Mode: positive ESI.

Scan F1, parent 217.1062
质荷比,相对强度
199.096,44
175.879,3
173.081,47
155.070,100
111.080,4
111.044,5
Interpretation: Tentative composition C10H17O5+. The call may need more than this one scan. RT 1414 s.
Ranked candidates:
- bis(2-hydroxyethyl) hexanedioate, O=C(CCCCC(=O)OCCO)OCCO as [M+H-H2O]+: 0.10
- Lactone G (AA-DEG), O=C1CCCCC(=O)OCCOCCO1 as [M+H]+: 0.10
- 6-[2-(2-hydroxyethoxy)ethoxy]-6-oxohexanoic acid, O=C(O)CCCCC(=O)OCCOCCO as [M+H-H2O]+: 0.07
- none of these: 0.73
Peak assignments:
- 199.096 C10H15O4+ (H2O lost)
- 173.081 C8H13O4+ (C2H4O lost)
- 155.070 C8H11O3+ (C2H6O2 lost)
- 111.044 C6H7O2+

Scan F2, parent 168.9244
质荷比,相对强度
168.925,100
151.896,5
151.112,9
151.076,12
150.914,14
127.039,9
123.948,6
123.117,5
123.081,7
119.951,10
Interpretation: Mass differences fit H2O to 150.914. No confident formula. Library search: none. RT 1349 s.

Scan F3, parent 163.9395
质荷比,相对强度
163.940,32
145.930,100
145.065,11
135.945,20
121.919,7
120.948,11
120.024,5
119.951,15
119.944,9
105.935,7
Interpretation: Likely inorganic or metal-containing ion. RT 1418 s.

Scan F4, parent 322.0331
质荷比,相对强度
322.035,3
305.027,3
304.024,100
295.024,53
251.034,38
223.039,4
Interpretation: Mass differences fit H2O to 304.024, HCN to 295.024. Tentative formulas, best first: C9H12N3O8S+ (score 0.64, explains 95%). Top candidate: [M+H]+ of C9H11N3O8S. Under C9H12N3O8S+: main product ions: 304.024 C9H10N3O7S+, 295.024 C8H11N2O8S+, 251.034 C7H11N2O6S+, 223.039 C6H11N2O5S+. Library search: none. RT 1401 s.

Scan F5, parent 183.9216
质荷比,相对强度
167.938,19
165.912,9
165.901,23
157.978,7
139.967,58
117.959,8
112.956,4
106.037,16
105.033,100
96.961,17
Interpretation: Likely inorganic or metal-containing ion. RT 1356 s.

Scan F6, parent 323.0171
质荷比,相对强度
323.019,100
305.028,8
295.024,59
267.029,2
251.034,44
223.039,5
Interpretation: Mass differences fit CO to 295.024. Tentative formulas, best first: C9H11N2O9S+ (score 0.24, explains 88%); C11H8N4O6P+ (score 0.11, explains 88%). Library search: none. RT 1398 s.

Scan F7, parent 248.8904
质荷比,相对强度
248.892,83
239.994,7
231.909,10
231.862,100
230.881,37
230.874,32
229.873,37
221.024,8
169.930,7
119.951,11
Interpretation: Likely inorganic or metal-containing ion. RT 1372 s.

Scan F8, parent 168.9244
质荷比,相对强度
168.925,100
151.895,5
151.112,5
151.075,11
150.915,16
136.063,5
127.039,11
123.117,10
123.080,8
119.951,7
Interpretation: Mass differences fit H2O to 150.915. No confident formula. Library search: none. RT 1412 s.

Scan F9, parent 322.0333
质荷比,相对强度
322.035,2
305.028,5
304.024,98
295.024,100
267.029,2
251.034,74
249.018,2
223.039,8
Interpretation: Mass differences fit H2O to 304.024, HCN to 295.024. Tentative formulas, best first: C9H12N3O8S+ (score 0.67, explains 94%). Top candidate: [M+H]+ of C9H11N3O8S. Under C9H12N3O8S+: main product ions: 304.024 C9H10N3O7S+, 295.024 C8H11N2O8S+, 251.034 C7H11N2O6S+, 223.039 C6H11N2O5S+. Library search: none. RT 1338 s.

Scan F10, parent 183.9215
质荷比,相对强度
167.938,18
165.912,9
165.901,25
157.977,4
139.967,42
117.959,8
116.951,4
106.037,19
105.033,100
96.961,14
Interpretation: Likely inorganic or metal-containing ion. RT 1419 s.

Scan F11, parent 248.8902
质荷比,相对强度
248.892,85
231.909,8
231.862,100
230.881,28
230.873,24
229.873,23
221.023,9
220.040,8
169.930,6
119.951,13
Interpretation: Likely inorganic or metal-containing ion. RT 1435 s.

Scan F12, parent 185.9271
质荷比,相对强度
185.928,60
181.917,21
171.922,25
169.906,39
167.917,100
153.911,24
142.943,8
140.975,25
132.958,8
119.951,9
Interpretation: Likely inorganic or metal-containing ion. RT 1372 s.

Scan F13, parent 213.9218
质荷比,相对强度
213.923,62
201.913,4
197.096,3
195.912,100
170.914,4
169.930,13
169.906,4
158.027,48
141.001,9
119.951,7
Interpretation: C5H3Cl3NO2+; most likely C5H2Cl3NO2 as [M+H]+. No structure assigned. RT 1394 s.
Ranked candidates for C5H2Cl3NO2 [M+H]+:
- 3,4,5-trichloro-1H-pyrrole-2-carboxylic acid, O=C(O)c1[nH]c(Cl)c(Cl)c1Cl: 0.28
- 1,4,5-trichloropyrrole-2-carboxylic acid, O=C(O)c1cc(Cl)c(Cl)n1Cl: 0.04
- O=C(O)c1c(Cl)[nH]c(Cl)c1Cl (in silico): 0.03
- none of these: 0.65
Peak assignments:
- 213.923 C5H3Cl3NO2+ (precursor)
- 195.912 C5HCl3NO+ (H2O lost)

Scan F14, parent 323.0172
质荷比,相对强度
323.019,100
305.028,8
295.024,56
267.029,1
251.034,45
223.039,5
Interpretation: Mass differences fit CO to 295.024. Tentative formulas, best first: C9H11N2O9S+ (score 0.30, explains 88%); C11H8N4O6P+ (score 0.12, explains 88%). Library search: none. RT 1336 s.

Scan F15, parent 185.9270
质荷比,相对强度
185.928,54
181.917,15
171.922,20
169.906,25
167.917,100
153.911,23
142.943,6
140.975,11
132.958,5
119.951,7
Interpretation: Likely inorganic or metal-containing ion. RT 1432 s.

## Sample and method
Source given for the study: environmental samples
Instrument: LTQ Orbitrap Velos Pro
Preparation in this study: Filtered stream water, nano-HPLC on in-house C18 column (ACN/water/formic acid gradient), LTQ Orbitrap Velos Pro, positive ESI, data-dependent top 5 CID MS2.
Health: hydraulic fracturing impacted
Time: day 21
Microcosm type: biotic
Treatment: DBNPA biocide
Material: stream water
Setting: Laurel stream
Project: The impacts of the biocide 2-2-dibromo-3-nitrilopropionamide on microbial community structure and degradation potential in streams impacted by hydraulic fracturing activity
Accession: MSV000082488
